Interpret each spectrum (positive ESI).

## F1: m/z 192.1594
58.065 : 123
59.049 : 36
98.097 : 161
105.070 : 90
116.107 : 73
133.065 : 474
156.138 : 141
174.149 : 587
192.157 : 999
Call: Precursor loses H2O to 174.149, 2 H2O to 156.138. Fragments with one fitting formula: 116.107 C6H14NO+, 59.049 C3H7O+, 58.065 C3H8N+. RT = 79 s

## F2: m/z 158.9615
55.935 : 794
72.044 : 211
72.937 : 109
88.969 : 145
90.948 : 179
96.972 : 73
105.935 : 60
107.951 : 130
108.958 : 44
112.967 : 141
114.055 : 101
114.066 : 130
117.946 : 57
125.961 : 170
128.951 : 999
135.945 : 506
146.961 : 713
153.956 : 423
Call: Reads as inorganic or metal-containing ion. RT = 97 s

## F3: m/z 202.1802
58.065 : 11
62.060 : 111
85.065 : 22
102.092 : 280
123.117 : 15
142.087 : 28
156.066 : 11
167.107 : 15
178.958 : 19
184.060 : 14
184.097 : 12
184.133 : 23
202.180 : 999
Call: [M+H]+ of C11H23NO2, probably 4-Hydroxy-1-(2-hydroxyethyl)-2,2,6,6-tetramethylpiperidine, CC1(C)CC(O)CC(C)(C)N1CCO. RT = 100 s.
Peaks: 202.180: precursor; 123.117: C9H15+ (loss of C2H9NO2); 102.092: C5H12NO+; 85.065: C5H9O+; 62.060: C2H8NO+; 58.065: C3H8N+
Possible structures for C11H23NO2 [M+H]+ (probability): 0.74 4-Hydroxy-1-(2-hydroxyethyl)-2,2,6,6-tetramethylpiperidine, CC1(C)CC(O)CC(C)(C)N1CCO; 0.04 1-(2-hydroxyethyl)-2,2,5,6-tetramethylpiperidin-4-ol, CC1C(O)CC(C)(C)N(CCO)C1C; 0.04 1-(2-hydroxyethyl)-2,2,5,5-tetramethylpiperidin-4-ol, CC1(C)CN(CCO)C(C)(C)CC1O; 0.18 none of these

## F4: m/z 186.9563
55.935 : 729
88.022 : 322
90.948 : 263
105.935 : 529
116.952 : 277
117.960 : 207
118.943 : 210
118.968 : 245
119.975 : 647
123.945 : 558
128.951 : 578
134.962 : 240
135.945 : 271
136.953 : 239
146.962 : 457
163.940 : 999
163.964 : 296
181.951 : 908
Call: Reads as inorganic or metal-containing ion. RT = 100 s

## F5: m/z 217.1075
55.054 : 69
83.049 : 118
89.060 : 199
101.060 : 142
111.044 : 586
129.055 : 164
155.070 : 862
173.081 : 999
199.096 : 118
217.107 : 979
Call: [M+H]+ of C10H16O5; a weak lead is Lactone G (AA-DEG), O=C1CCCCC(=O)OCCOCCO1 or something close to it. RT = 102 s.
Peaks: 217.107: precursor; 199.096: C10H15O4+ (loss of H2O); 173.081: C8H13O4+ (loss of C2H4O); 155.070: C8H11O3+ (loss of C2H6O2); 129.055: C6H9O3+ (loss of C4H8O2); 111.044: C6H7O2+; 101.060: C5H9O2+; 89.060: C4H9O2+; 83.049: C5H7O+; 55.054: C4H7+
Possible structures for C10H16O5 [M+H]+ (probability): 0.31 Lactone G (AA-DEG), O=C1CCCCC(=O)OCCOCCO1; 0.69 none of these

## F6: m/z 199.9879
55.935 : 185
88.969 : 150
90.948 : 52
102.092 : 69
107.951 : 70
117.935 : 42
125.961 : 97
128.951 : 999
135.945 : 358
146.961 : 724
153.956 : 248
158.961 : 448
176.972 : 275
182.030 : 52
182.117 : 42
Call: Reads as inorganic or metal-containing ion. RT = 105 s

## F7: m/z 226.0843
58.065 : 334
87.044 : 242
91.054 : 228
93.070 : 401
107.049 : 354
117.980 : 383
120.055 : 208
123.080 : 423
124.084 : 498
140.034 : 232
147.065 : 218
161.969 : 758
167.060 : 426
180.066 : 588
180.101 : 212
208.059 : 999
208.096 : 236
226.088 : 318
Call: Composition C9H17KNO3+; not identified further. This ion alone may not settle the call. RT = 107 s

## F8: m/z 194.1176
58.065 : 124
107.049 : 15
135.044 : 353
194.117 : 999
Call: [M]+ of C11H16NO2; a weak lead is (4-carboxyphenyl)methyl-trimethylazanium, C[N+](C)(C)Cc1ccc(C(=O)O)cc1 or something close to it. RT = 116 s.
Peaks: 194.117: precursor; 135.044: C8H7O2+ (loss of C3H9N); 107.049: C7H7O+ (loss of C4H9NO); 58.065: C3H8N+
Possible structures for C11H16NO2 [M]+ (probability): 0.35 (4-carboxyphenyl)methyl-trimethylazanium, C[N+](C)(C)Cc1ccc(C(=O)O)cc1; 0.06 (3-carboxyphenyl)methyl-trimethylazanium, C[N+](C)(C)Cc1cccc(C(=O)O)c1; 0.59 none of these

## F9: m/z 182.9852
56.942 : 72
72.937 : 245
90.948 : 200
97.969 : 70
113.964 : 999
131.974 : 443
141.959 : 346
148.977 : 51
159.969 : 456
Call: Reads as inorganic or metal-containing ion. RT = 116 s

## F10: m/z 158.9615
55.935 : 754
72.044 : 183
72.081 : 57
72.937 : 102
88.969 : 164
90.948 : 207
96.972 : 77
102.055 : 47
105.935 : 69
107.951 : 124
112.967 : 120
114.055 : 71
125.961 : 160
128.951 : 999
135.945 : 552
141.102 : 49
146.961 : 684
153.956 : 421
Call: Reads as inorganic or metal-containing ion. RT = 121 s

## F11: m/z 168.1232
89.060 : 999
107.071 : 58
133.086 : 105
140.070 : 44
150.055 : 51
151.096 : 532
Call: [M+NH4]+ of C6H14O4, probably Triethylene glycol, OCCOCCOCCO. RT = 134 s.
Peaks: 151.096: C6H15O4+ (loss of NH3); 133.086: C6H13O3+ (loss of H2O + NH3); 107.071: C4H11O3+ from *OCCOCCO; 89.060: C4H9O2+ from *CCOCCO
Possible structures for C6H14O4 [M+NH4]+ (probability): 0.81 Triethylene glycol, OCCOCCOCCO; 0.19 none of these

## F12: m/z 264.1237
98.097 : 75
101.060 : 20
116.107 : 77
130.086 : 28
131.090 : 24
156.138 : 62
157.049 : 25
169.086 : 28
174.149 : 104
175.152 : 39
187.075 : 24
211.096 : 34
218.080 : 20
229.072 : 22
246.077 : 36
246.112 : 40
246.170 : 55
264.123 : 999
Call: Likely formula C14H17NO4 ([M+H]+, ion C14H18NO4+). A better scan would help confirm this. RT = 136 s.
Peaks: 264.123: precursor; 246.112: C14H16NO3+ (loss of H2O); 211.096: C11H15O4+ (loss of C3H3N); 187.075: C12H11O2+ (loss of C2H7NO2); 169.086: C9H13O3+ (loss of C5H5NO); 157.049: C7H9O4+; 130.086: C6H12NO2+; 116.107: C6H14NO+; 101.060: C5H9O2+; 98.097: C6H12N+

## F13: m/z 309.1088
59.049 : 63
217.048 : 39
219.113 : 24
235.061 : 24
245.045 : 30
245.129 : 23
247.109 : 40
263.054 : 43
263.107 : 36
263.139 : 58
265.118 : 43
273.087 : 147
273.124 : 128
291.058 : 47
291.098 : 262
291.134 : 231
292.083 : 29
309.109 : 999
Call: Likely formula C14H16N2O6 ([M+H]+, ion C14H17N2O6+). RT = 141 s.
Peaks: 309.109: precursor; 292.083: C14H14NO6+ (loss of NH3); 291.098: C14H15N2O5+ (loss of H2O); 273.087: C14H13N2O4+ (loss of 2 H2O); 265.118: C13H17N2O4+ (loss of CO2); 263.054: C13H11O6+ (loss of CH6N2); 247.109: C13H15N2O3+ (loss of CH2O3); 245.045: C13H9O5+ (loss of CH8N2O); 235.061: C12H11O5+ (loss of C2H6N2O); 219.113: C12H15N2O2+ (loss of C2H2O4); 59.049: C3H7O+

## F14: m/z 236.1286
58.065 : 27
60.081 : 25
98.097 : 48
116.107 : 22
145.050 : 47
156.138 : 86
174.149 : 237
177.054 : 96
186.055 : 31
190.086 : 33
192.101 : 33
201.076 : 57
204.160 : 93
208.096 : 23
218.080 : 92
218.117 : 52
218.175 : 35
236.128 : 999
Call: Composition C13H18NO3+; not identified further. A better scan would help confirm this. RT = 144 s

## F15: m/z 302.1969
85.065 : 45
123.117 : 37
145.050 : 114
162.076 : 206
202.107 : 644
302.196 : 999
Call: [M+H]+ of C15H27NO5, probably CC1(C)CC(O)CC(C)(C)N1CCOC(=O)CCC(=O)O. RT = 144 s.
Peaks: 302.196: precursor; 202.107: C9H16NO4+; 162.076: C6H12NO4+; 145.050: C6H9O4+ from *CCOC(=O)CCC(=O)O; 123.117: C9H15+; 85.065: C5H9O+
Possible structures for C15H27NO5 [M+H]+ (probability): 0.73 CC1(C)CC(O)CC(C)(C)N1CCOC(=O)CCC(=O)O; 0.27 none of these

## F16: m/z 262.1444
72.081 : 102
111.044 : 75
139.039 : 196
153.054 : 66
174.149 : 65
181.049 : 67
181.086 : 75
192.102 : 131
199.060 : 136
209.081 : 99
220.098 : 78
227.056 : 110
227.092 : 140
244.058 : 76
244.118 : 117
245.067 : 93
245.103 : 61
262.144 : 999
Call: Precursor loses C3H6 to 220.098. Fragments with one fitting formula: 111.044 C6H7O2+, 72.081 C4H10N+. RT = 146 s

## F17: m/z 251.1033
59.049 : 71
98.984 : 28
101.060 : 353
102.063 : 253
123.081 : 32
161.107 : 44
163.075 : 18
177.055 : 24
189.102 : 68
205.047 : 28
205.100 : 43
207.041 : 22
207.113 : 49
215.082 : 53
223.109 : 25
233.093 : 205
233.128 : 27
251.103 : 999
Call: Likely formula C12H14N2O4 ([M+H]+, ion C12H15N2O4+). RT = 148 s.
Peaks: 251.103: precursor; 233.093: C12H13N2O3+ (loss of H2O); 215.082: C12H11N2O2+ (loss of 2 H2O); 207.113: C11H15N2O2+ (loss of CO2); 207.041: C9H7N2O4+ (loss of C3H8); 189.102: C11H13N2O+ (loss of CH2O3); 177.055: C10H9O3+ (loss of C2H6N2O); 163.075: C10H11O2+ (loss of C2H4N2O2); 161.107: C10H13N2+ (loss of C2H2O4); 123.081: C8H11O+; 101.060: C5H9O2+; 59.049: C3H7O+

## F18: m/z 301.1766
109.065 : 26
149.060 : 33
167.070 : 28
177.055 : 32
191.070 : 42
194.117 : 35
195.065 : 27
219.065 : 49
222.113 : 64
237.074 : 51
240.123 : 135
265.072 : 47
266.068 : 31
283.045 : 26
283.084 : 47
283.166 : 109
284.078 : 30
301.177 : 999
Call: Precursor loses H2O to 283.166. Tentative formulas, best first: C14H25N2O5+, score 0.76. The first would be C14H24N2O5 as [M+H]+. Assuming C14H25N2O5+: assigned ions: 283.166 C14H23N2O4+, 240.123 C12H18NO4+, 222.113 C12H16NO3+, 194.117 C11H16NO2+, 191.070 C11H11O3+, 167.070 C9H11O3+, 149.060 C9H9O2+, 109.065 C7H9O+. RT = 148 s

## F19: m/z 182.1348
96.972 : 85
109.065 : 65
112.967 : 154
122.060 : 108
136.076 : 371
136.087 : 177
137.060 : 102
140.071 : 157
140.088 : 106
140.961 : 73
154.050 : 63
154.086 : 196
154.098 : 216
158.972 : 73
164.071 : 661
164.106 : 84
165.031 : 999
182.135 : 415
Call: Precursor loses C3H6 to 140.088. RT = 148 s

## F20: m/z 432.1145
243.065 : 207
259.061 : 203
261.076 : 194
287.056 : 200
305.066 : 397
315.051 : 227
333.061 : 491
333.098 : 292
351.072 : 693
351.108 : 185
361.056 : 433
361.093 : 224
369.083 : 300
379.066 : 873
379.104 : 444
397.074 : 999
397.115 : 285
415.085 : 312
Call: Likely formula C17H18O12 ([M+NH4]+, ion C17H22NO12+). RT = 150 s.
Peaks: 379.066: C17H15O10+ (loss of 2 H2O + NH3); 369.083: C16H17O10+ (loss of CH5NO2); 361.056: C17H13O9+ (loss of H9NO3); 351.072: C16H15O9+ (loss of CH7NO3); 333.061: C16H13O8+ (loss of CH9NO4); 315.051: C16H11O7+; 305.066: C15H13O7+; 287.056: C15H11O6+; 261.076: C14H13O5+; 259.061: C14H11O5+; 243.065: C14H11O4+

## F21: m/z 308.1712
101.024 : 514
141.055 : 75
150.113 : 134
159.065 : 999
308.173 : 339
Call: Tentative composition C13H26NO7+. RT = 150 s.
Peaks: 308.173: precursor; 159.065: C7H11O4+; 150.113: C6H16NO3+; 141.055: C7H9O3+; 101.024: C4H5O3+

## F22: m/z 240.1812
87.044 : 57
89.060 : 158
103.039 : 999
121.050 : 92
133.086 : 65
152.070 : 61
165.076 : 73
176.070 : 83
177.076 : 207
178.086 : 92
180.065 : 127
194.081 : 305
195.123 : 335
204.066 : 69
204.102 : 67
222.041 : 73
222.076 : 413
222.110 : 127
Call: Likely formula C10H22O5 ([M+NH4]+, ion C10H26NO5+). RT = 153 s.
Peaks: 195.123: C8H19O5+ (loss of C2H7N); 121.050: C4H9O4+; 103.039: C4H7O3+; 89.060: C4H9O2+; 87.044: C4H7O2+

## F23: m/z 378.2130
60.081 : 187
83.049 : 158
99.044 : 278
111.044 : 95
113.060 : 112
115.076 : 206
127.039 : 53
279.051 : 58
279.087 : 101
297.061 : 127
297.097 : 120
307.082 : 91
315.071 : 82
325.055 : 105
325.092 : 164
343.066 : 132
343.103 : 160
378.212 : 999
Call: Tentative composition C17H32NO8+. RT = 158 s

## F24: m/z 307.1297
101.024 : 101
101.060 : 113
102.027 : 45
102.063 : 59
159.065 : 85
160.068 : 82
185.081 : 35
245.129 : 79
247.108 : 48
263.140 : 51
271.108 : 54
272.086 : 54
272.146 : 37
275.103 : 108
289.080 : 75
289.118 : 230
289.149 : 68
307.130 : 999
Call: Likely formula C15H18N2O5 ([M+H]+, ion C15H19N2O5+). RT = 160 s.
Peaks: 307.130: precursor; 289.118: C15H17N2O4+ (loss of H2O); 275.103: C14H15N2O4+ (loss of CH4O); 271.108: C15H15N2O3+ (loss of 2 H2O); 263.140: C14H19N2O3+ (loss of CO2); 247.108: C13H15N2O3+ (loss of C2H4O2); 245.129: C14H17N2O2+ (loss of CH2O3); 185.081: C9H13O4+; 159.065: C7H11O4+; 101.060: C5H9O2+; 101.024: C4H5O3+

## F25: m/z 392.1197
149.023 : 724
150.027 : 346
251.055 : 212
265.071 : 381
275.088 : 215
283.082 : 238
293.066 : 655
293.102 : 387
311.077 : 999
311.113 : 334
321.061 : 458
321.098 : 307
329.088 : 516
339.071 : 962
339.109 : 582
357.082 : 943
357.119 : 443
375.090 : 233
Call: Likely formula C15H18O11 ([M+NH4]+, ion C15H22NO11+). RT = 162 s.
Peaks: 357.082: C15H17O10+ (loss of H2O + NH3); 339.071: C15H15O9+ (loss of 2 H2O + NH3); 329.088: C14H17O9+ (loss of CH5NO2); 321.061: C15H13O8+ (loss of H9NO3); 311.077: C14H15O8+ (loss of CH7NO3); 293.066: C14H13O7+ (loss of CH9NO4); 283.082: C13H15O7+; 265.071: C13H13O6+; 251.055: C12H11O6+; 149.023: C8H5O3+

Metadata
Species named by the depositors: Cyanobacteria
MS platform: Q Exactive
Preparation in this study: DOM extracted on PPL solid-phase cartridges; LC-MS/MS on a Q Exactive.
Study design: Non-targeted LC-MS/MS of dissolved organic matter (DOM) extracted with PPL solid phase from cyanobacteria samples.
Material: dissolved organic matter PPL extract
Extract: PPL solid phase extraction
Data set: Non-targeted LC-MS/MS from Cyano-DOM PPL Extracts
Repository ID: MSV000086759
